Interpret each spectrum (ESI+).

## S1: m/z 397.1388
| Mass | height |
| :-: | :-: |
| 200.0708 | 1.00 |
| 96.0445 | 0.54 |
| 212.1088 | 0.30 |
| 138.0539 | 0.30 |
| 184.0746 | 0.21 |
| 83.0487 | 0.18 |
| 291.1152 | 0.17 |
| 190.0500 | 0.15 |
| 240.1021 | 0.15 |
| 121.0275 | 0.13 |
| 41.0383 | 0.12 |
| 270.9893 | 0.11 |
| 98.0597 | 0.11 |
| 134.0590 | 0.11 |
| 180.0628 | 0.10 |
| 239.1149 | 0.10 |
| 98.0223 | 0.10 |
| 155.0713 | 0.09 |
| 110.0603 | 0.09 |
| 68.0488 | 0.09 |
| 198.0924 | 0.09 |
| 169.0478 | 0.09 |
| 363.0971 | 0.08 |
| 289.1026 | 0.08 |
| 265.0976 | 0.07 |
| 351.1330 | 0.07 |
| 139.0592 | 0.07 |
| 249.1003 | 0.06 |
Ion formula probably C21H21N2O6+. Estimated probability 0.53. It comes off at 446 s.
Fragment ions: 363.0971 = C20H15N2O5+ (loss of CH6O); 351.1330 = C20H19N2O4+ (loss of CH2O2); 265.0976 = C16H13N2O2+ (loss of C5H8O4); 249.1003 = C16H13N2O+ (loss of C5H8O5); 240.1021 = C15H14NO2+ (loss of C6H7NO4); 200.0708 = C12H10NO2+ (loss of C9H11NO4); 190.0500 = C10H8NO3+; 184.0746 = C12H10NO+; 138.0539 = C7H8NO2+; 134.0590 = C8H8NO+; 121.0275 = C7H5O2+; 110.0603 = C6H8NO+; 98.0597 = C5H8NO+; 96.0445 = C5H6NO+; 83.0487 = C5H7O+; 68.0488 = C4H6N+; 41.0383 = C3H5+

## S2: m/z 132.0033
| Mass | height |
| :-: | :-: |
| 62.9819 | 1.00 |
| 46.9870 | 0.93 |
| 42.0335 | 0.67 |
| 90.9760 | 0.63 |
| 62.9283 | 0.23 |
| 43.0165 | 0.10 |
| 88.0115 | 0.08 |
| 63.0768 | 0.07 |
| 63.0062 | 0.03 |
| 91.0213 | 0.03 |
Likely inorganic or metal-containing ion. Estimated probability 0.80. It comes off at 448 s.

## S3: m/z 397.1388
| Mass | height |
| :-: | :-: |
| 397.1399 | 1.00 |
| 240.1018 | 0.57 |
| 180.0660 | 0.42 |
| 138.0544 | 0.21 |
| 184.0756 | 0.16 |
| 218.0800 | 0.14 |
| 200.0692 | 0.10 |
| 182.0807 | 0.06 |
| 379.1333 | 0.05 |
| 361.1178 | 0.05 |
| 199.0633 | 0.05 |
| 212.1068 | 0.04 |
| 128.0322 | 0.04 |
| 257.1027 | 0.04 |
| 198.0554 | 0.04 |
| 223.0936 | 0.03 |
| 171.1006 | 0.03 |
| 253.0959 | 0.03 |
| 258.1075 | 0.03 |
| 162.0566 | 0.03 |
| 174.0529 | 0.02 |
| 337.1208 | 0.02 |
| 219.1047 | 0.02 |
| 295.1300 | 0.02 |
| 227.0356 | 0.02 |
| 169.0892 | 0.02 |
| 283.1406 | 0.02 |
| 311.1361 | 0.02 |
Ion formula probably C21H21N2O6+. Estimated probability 0.57. It comes off at 445 s.
Fragment ions: 397.1399 = C21H21N2O6+ precursor; 361.1178 = C21H17N2O4+ (loss of 2 H2O); 253.0959 = C15H13N2O2+ (loss of C6H8O4); 240.1018 = C15H14NO2+ (loss of C6H7NO4); 218.0800 = C12H12NO3+ (loss of C9H9NO3); 212.1068 = C14H14NO+ (loss of C7H7NO5); 200.0692 = C12H10NO2+ (loss of C9H11NO4); 198.0554 = C12H8NO2+ (loss of C9H13NO4); 184.0756 = C12H10NO+; 182.0807 = C9H12NO3+; 180.0660 = C9H10NO3+; 171.1006 = C9H15O3+; 138.0544 = C7H8NO2+
Ranked candidates for C21H20N2O6 [M+H]+: COc1ccc2c(c1)C(O)Cc1c(C(=O)Nc3ccc(OC)c(OC)c3)noc1-2 (in silico) 6%; COc1ccc2c(c1)CC(O)c1c(C(=O)Nc3ccc(OC)c(OC)c3)noc1-2 (in silico) 4%; COc1ccc(NC(=O)c2noc3c2CCc2c-3ccc(OC)c2O)cc1OC (in silico) 3%; something else 87%

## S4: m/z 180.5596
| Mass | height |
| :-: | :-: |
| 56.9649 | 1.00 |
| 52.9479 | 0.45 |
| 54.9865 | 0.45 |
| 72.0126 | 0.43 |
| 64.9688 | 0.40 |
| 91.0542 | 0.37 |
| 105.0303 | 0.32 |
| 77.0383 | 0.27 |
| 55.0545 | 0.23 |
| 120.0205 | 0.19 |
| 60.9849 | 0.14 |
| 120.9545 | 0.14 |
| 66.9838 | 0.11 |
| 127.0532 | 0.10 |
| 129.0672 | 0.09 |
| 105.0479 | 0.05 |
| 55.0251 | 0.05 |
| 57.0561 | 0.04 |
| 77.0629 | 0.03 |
No confident match or formula. It comes off at 441 s.

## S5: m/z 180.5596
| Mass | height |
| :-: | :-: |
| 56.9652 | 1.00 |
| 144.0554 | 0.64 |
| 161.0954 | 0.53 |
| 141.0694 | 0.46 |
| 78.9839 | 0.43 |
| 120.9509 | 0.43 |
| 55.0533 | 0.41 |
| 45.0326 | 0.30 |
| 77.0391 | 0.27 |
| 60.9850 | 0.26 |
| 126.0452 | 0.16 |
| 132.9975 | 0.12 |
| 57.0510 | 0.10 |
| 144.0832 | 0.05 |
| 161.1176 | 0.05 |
Not annotated. It comes off at 443 s.

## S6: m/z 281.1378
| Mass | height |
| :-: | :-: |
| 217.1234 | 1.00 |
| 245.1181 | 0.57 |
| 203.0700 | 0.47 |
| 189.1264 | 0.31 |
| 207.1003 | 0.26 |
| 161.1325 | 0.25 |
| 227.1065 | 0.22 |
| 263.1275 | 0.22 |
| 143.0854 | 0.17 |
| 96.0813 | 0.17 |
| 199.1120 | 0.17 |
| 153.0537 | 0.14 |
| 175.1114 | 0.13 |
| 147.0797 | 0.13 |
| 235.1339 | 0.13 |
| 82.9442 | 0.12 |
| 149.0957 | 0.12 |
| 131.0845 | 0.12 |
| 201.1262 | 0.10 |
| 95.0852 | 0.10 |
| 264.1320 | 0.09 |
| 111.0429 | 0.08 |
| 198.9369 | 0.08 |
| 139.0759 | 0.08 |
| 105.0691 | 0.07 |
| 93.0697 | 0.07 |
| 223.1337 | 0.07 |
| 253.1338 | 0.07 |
Precursor loses H2O to 263.1275, 3 H2O to 227.1065, C5H8O4 to 149.0957. By mass alone: 161.1325 C12H17+, 143.0854 C11H11+, 139.0759 C8H11O2+, 131.0845 C10H11+, 105.0691 C8H9+, 96.0813 C6H10N+, 95.0852 C7H11+, 93.0697 C7H9+. It comes off at 446 s.

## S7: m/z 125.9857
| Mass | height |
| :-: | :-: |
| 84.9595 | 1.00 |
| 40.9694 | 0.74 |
Likely inorganic or metal-containing ion. Estimated probability 0.80. It comes off at 445 s.

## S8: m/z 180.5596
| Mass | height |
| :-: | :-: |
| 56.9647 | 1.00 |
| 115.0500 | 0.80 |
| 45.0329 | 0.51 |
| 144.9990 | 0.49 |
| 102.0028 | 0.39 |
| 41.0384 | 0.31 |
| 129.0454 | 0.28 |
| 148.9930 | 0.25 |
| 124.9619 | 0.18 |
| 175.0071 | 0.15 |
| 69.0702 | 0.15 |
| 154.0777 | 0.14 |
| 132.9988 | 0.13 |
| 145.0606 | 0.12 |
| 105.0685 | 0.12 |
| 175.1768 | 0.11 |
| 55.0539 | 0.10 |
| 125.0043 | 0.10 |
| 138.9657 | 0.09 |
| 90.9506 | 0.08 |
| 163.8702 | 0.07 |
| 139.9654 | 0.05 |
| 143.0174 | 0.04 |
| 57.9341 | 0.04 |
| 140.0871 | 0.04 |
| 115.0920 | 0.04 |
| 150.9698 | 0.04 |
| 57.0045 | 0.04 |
Unknown. It comes off at 442 s.

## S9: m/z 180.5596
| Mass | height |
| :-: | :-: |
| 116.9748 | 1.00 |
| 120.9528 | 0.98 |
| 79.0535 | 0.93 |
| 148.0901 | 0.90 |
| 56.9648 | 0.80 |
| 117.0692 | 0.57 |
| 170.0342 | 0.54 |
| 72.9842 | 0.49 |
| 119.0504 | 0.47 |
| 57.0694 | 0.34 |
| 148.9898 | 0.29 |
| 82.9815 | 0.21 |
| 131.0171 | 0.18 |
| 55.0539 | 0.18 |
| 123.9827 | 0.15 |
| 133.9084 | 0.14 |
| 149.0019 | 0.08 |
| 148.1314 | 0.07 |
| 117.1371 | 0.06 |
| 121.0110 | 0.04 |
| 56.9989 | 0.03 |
Not annotated. It comes off at 443 s.

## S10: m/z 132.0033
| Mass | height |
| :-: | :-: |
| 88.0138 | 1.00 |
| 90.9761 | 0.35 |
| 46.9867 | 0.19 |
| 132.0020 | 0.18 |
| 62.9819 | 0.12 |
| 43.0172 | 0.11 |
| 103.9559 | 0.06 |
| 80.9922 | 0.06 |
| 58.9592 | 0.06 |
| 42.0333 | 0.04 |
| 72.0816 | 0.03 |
Likely inorganic or metal-containing ion. A better scan would help confirm this. Estimated probability 0.78. It comes off at 448 s.

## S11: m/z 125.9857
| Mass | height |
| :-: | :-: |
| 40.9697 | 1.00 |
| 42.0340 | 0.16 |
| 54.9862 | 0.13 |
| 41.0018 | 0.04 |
Likely inorganic or metal-containing ion. A better scan would help confirm this. Estimated probability 0.68. It comes off at 443 s.

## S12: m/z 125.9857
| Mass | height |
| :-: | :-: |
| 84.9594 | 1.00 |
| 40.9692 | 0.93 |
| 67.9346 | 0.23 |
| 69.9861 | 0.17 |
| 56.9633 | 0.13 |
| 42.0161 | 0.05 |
Likely inorganic or metal-containing ion. Estimated probability 0.80. It comes off at 448 s.

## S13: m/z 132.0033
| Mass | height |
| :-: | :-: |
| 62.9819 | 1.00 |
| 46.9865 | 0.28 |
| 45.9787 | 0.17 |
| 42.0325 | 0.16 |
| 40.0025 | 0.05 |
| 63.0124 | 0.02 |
Likely inorganic or metal-containing ion. Estimated probability 0.80. It comes off at 447 s.

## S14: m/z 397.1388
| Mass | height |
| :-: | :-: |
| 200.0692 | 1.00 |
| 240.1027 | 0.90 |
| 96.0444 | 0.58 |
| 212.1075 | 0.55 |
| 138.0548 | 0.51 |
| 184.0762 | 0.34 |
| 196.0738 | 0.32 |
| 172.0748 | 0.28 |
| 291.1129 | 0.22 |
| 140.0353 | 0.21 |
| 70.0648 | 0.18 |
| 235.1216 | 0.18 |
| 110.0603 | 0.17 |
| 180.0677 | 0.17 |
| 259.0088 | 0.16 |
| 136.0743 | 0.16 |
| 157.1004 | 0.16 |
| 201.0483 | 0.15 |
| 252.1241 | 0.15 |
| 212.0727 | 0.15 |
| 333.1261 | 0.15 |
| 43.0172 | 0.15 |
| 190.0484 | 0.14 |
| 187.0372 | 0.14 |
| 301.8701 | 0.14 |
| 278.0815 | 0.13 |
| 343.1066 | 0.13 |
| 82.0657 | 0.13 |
Precursor loses 3 H2O to 343.1066. By mass alone: 157.1004 C12H13+, 138.0548 C7H8NO2+, 110.0603 C6H8NO+, 96.0444 C5H6NO+, 82.0657 C5H8N+, 70.0648 C4H8N+, 43.0172 C2H3O+. Possible markers: 70.0648 (proline immonium). It comes off at 443 s.

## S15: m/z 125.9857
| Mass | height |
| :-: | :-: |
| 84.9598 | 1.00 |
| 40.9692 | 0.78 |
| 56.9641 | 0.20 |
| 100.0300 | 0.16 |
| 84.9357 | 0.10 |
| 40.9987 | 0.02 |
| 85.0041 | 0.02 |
Likely inorganic or metal-containing ion. Estimated probability 0.80. It comes off at 449 s.

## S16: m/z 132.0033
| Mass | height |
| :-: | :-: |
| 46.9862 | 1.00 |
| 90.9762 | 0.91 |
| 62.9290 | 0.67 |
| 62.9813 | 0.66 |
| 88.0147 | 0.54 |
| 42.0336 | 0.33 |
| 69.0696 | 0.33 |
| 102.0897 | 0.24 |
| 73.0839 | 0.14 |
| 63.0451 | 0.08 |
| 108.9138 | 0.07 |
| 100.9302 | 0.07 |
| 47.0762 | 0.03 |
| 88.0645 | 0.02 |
Likely inorganic or metal-containing ion. Estimated probability 0.80. It comes off at 447 s.

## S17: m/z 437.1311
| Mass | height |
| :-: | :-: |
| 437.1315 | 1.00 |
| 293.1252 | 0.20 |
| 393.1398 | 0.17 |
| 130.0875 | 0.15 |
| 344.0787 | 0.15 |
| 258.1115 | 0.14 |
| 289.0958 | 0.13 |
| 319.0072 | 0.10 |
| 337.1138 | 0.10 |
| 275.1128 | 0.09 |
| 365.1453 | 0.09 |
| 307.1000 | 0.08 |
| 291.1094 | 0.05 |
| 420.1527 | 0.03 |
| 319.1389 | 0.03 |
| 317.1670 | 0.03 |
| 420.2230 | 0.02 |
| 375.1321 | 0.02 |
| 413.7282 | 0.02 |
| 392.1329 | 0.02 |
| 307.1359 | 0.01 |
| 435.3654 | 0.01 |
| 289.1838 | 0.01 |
Ion formula probably C21H22N2NaO7+. A better scan would help confirm this. Estimated probability 0.70. It comes off at 447 s.
Fragment ions: 437.1315 = C21H22N2NaO7+ precursor; 393.1398 = C20H22N2NaO5+ (loss of CO2); 375.1321 = C20H20N2NaO4+ (loss of CH2O3); 365.1453 = C19H22N2NaO4+ (loss of C2O3); 337.1138 = C17H18N2NaO4+ (loss of C4H4O3); 307.1000 = C13H18NNaO6+•; 293.1252 = C16H18N2NaO2+ (loss of C5H4O5); 291.1094 = C16H16N2NaO2+ (loss of C5H6O5); 258.1115 = C15H16NO3+ (loss of C6H6NNaO4)
Ranked candidates for C21H22N2O7 [M+Na]+: Speradine C, CN1C(=O)C23OC(=O)C45OC(C)(O)C(O)C(=O)N4C(C)(C)C(Cc4cccc1c42)C35 21%; Penicamedine A, CC(=O)C1(O)C(=O)N2C(C)(C)C3Cc4cccc5c4C4(OC1(O)C2(O)C34)C(=O)N5C 7%; something else 72%

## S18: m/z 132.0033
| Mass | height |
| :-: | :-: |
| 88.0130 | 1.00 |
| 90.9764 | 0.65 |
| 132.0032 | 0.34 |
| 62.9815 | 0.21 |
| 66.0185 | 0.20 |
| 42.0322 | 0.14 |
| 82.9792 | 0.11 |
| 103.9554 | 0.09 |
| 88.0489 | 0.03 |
Likely inorganic or metal-containing ion. A better scan would help confirm this. Estimated probability 0.78. It comes off at 446 s.

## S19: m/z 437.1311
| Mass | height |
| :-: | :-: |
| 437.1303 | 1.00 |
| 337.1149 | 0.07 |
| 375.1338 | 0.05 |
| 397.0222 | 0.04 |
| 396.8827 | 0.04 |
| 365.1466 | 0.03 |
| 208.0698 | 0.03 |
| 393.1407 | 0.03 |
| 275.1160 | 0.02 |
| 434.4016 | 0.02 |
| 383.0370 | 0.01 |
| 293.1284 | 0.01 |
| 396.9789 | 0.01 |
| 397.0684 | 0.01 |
Ion formula probably C21H22N2NaO7+. A better scan would help confirm this. Estimated probability 0.70. It comes off at 447 s.
Fragment ions: 437.1303 = C21H22N2NaO7+ precursor; 393.1407 = C20H22N2NaO5+ (loss of CO2); 337.1149 = C17H18N2NaO4+ (loss of C4H4O3); 293.1284 = C18H17N2O2+ (loss of C3H5NaO5)
Ranked candidates for C21H22N2O7 [M+Na]+: Speradine C, CN1C(=O)C23OC(=O)C45OC(C)(O)C(O)C(=O)N4C(C)(C)C(Cc4cccc1c42)C35 21%; Penicamedine A, CC(=O)C1(O)C(=O)N2C(C)(C)C3Cc4cccc5c4C4(OC1(O)C2(O)C34)C(=O)N5C 7%; something else 72%

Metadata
Species: Aspergillus section Flavi
Instrument: Agilent Quadrupole Time-of-Flight LC/MS
Preparation in this study: Three-point inoculation on CYA, 7 days at 25 C in the dark; plugs extracted with isopropanol:ethyl acetate (1:3) with 1% formic acid, sonicated, dried, redissolved in methanol; Agilent QTOF LC-MS/MS, positive ESI.
Time: 7 days
Extract: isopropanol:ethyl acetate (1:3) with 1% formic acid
Medium: Czapek yeast agar (CYA)
Material: agar culture plugs
Data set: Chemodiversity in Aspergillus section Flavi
